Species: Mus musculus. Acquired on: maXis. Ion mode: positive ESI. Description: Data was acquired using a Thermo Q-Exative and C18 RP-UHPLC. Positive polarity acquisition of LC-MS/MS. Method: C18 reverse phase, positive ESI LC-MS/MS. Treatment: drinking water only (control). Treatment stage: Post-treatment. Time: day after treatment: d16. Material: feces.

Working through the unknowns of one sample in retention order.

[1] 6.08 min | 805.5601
[413.268]=999 C26H37O4+
[414.271]=231
[415.281]=196 C24H40NaO4+
[416.284]=32
Assignment: Ion C48H78NaO8+, likely [M+Na]+ of C48H78O8; structure open. This ion alone may not settle the call.

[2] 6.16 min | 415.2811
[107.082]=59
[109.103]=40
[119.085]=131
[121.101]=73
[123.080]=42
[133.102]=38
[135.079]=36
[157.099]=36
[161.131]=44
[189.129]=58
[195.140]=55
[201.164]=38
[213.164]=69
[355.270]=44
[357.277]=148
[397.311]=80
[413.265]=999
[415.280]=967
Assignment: Composition C24H40NaO4+; not identified further. This scan alone may not settle the call.

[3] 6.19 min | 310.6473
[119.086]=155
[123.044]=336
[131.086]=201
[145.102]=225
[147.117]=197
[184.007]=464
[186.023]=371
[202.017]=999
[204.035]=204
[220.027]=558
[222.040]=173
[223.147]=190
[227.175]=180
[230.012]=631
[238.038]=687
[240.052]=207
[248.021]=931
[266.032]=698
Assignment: No formula scored well. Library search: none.

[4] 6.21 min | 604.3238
[214.047]=999 C10H9NNaO3+
[215.050]=111
[413.265]=272 C24H38NaO4+
[414.269]=70
[431.277]=37
[604.325]=469 C34H47NNaO7+ precursor
Assignment: Ion formula probably C34H47NNaO7+.
Chance of each structure for C34H47NO7 [M+Na]+: 0.23 CC(CCC(=O)O)C1CCC2C3C(O)CC4CC(OC(=O)CC5C(=O)Nc6ccccc65)CCC4(C)C3CC(O)C12C (in silico); 0.77 something else

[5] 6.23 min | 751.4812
[131.069]=7
[131.089]=7
[137.063]=6
[329.206]=11
[355.249]=6
[357.278]=10 C24H37O2+
[359.174]=10
[359.659]=12
[360.222]=6
[361.239]=7
[415.282]=6
[437.187]=6 C15H33O14+
[449.261]=7
[621.410]=7
[679.458]=121 C33H68NaO12+ (loss of C3H4O2)
[680.462]=53
[681.465]=18
[751.481]=999 C36H72NaO14+ precursor
Assignment: Ion formula probably C36H72NaO14+. This ion alone may not settle the call.

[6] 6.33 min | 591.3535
[116.075]=57
[130.065]=77 C9H8N+
[188.143]=472 C13H18N+
[189.148]=54
[205.104]=32
[222.127]=764 C16H16N+
[223.129]=201
[224.136]=60
[229.154]=56 C11H21N2O3+
[250.125]=47
[335.211]=999 C22H27N2O+
[336.214]=248
[337.214]=38
[363.205]=426 C23H27N2O2+
[364.207]=138
[476.286]=57
[477.288]=38
[503.314]=39
Assignment: Ion formula probably C34H47N4O5+.

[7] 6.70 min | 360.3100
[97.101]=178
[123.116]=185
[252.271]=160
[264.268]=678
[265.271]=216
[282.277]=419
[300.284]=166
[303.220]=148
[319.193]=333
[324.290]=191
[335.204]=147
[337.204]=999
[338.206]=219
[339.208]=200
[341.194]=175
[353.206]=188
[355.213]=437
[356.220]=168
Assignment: Ion formula probably C20H42NO4+. Some main peaks are unassigned, so the spectrum may be mixed.

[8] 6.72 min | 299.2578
[81.071]=459
[91.054]=377 C7H7+
[93.069]=686 C7H9+
[95.086]=928 C7H11+
[97.103]=478
[105.070]=793 C8H9+
[107.086]=884 C8H11+
[109.065]=256 C7H9O+
[109.102]=999 C8H13+
[111.081]=291 C7H11O+
[119.086]=844 C9H11+
[121.101]=648 C9H13+
[123.117]=381 C9H15+
[133.100]=682 C10H13+
[135.118]=409
[147.116]=572 C11H15+
[161.131]=389 C12H17+
[179.139]=254
Assignment: [M+H]+ of C18H34O3; best candidate, uncertain: 10-Oxooctadecanoic acid, CCCCCCCCC(=O)CCCCCCCCC(=O)O. Likely class: Fatty Acyls.
Chance of each structure for C18H34O3 [M+H]+: 0.50 10-Oxooctadecanoic acid, CCCCCCCCC(=O)CCCCCCCCC(=O)O; 0.50 something else

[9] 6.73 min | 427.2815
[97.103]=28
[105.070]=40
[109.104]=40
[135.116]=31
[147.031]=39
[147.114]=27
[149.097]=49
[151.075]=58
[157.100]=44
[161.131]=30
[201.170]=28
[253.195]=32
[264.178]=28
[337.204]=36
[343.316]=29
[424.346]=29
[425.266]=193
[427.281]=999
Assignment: Ion formula probably C25H40NaO4+. This ion alone may not settle the call.

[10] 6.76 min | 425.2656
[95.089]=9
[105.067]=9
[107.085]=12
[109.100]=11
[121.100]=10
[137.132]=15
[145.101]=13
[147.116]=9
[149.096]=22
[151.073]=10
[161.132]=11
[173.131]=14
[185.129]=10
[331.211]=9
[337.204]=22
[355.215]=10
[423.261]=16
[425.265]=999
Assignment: Ion formula probably C25H38NaO4+. This scan alone may not settle the call.

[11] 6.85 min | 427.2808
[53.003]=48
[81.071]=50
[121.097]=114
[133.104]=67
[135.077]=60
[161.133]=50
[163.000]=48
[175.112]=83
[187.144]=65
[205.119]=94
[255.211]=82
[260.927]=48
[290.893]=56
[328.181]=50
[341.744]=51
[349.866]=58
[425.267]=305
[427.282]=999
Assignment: Ion formula probably C25H40NaO4+.

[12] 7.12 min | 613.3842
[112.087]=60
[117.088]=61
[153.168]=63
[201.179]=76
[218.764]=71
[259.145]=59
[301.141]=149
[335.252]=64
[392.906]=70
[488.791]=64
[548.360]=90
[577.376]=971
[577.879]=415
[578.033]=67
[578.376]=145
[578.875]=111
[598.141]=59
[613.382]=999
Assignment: No formula scored well. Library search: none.

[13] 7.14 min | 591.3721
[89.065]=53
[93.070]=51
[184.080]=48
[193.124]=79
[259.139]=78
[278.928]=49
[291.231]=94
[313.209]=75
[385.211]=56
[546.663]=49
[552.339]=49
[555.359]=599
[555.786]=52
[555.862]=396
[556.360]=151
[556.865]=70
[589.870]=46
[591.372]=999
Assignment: Fragments with one fitting formula: 93.070 C7H9+. No formula scored well. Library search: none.

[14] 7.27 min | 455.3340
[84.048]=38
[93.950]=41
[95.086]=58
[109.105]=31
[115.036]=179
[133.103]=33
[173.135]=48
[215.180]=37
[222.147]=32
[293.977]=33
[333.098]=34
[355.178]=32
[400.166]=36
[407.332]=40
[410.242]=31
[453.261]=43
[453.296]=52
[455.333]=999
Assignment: Ion formula probably C24H48NaO6+. This scan alone may not settle the call.

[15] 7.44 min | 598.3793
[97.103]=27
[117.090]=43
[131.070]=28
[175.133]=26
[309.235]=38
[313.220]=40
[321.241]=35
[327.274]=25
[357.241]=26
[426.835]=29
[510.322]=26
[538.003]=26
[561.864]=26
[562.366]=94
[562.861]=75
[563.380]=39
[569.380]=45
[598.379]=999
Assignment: Fragments with one fitting formula: 131.070 C6H11O3+, 117.090 C6H13O2+. No formula scored well. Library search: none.

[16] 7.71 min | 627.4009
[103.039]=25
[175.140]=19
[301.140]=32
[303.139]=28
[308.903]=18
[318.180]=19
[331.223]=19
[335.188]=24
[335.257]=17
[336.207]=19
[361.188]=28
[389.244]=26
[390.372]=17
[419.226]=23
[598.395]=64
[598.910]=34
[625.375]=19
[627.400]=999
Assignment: Fragments with one fitting formula: 103.039 C4H7O3+. No formula scored well. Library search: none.

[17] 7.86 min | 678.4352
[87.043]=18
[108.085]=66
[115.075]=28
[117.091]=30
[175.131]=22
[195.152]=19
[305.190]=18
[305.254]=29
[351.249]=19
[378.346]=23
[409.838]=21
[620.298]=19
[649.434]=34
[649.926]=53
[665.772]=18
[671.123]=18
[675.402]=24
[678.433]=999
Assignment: Fragments with one fitting formula: 117.091 C6H13O2+, 87.043 C4H7O2+. No formula scored well. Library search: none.

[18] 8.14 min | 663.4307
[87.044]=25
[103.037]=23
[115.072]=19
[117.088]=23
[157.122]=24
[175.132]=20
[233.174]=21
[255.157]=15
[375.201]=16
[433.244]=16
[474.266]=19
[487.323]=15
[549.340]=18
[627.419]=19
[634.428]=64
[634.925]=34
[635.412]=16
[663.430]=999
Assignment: Fragments with one fitting formula: 157.122 C9H17O2+, 87.044 C4H7O2+. No formula scored well. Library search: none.

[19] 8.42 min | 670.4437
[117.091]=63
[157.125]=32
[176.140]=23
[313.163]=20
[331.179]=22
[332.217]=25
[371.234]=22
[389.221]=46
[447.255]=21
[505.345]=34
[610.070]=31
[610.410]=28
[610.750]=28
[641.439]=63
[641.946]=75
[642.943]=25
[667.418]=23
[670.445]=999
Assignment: Fragments with one fitting formula: 117.091 C6H13O2+. No formula scored well. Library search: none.

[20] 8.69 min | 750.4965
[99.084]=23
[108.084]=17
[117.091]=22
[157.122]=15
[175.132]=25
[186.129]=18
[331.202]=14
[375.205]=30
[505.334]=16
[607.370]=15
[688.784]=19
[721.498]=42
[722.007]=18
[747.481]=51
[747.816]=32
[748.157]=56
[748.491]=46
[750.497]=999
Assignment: Fragments with one fitting formula: 157.122 C9H17O2+, 117.091 C6H13O2+. No formula scored well. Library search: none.

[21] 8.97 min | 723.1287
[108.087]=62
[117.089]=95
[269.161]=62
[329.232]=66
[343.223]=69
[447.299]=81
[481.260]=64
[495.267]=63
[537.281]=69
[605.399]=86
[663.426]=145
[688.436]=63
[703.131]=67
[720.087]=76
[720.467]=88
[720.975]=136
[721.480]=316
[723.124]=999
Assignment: No formula scored well. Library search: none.

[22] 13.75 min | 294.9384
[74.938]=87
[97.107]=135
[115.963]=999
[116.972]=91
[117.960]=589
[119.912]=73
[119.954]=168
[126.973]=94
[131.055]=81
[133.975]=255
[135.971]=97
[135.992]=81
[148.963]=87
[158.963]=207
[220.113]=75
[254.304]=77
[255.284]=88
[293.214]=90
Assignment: Likely inorganic or metal-containing ion.

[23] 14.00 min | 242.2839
[45.899]=57
[87.009]=62
[97.979]=58
[100.112]=375 C6H14N+
[101.113]=107
[106.886]=57
[128.142]=184 C8H18N+
[130.161]=143
[142.158]=936 C9H20N+
[143.160]=130
[144.077]=49
[147.079]=58
[154.063]=55
[171.117]=60
[184.205]=387 C12H26N+ (loss of C4H10)
[186.221]=578 C12H28N+ (loss of C4H8)
[214.246]=51
[242.285]=999 C16H36N+ precursor
Assignment: [M]+ of C16H36N, probably Tetrabutylammonium, CCCC[N+](CCCC)(CCCC)CCCC. Likely class: Organonitrogen compounds.
Chance of each structure for C16H36N [M]+: 0.78 Tetrabutylammonium, CCCC[N+](CCCC)(CCCC)CCCC; 0.22 something else
